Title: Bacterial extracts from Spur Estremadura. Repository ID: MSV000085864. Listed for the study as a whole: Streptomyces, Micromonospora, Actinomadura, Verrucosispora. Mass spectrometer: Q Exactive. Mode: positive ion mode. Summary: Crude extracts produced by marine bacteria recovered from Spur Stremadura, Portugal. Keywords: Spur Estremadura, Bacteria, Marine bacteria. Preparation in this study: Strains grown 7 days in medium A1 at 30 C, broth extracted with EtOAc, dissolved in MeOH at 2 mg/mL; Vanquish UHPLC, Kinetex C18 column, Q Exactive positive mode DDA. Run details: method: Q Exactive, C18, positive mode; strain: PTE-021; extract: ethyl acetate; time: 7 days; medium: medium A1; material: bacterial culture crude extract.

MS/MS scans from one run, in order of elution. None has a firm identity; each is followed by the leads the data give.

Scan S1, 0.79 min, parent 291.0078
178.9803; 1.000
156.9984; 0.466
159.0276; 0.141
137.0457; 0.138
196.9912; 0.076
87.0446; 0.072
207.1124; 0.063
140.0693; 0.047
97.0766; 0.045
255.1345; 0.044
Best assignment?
Small ions: 87.0446 C4H7O2+. Ranked ion formulas (unconfirmed): C10H9ClN4NaOS+ 0.09. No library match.

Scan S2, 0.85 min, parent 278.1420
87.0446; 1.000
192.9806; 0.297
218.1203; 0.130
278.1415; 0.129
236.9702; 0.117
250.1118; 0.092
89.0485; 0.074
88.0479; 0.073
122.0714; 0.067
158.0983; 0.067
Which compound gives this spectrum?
Mass differences fit C2H4O2 to 218.1203. Assigned ions: 250.1118 C10H20NO4S+, 218.1203 C10H20NO2S+, 87.0446 C4H7O2+. Best ion formula, uncertain: C12H24NO4S+. Confidence 0.61.

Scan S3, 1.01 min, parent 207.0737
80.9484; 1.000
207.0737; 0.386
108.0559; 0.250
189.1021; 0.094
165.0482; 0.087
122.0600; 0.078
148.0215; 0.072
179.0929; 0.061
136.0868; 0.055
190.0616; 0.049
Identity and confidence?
Small ions: 122.0600 C7H8NO+. No confident formula. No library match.
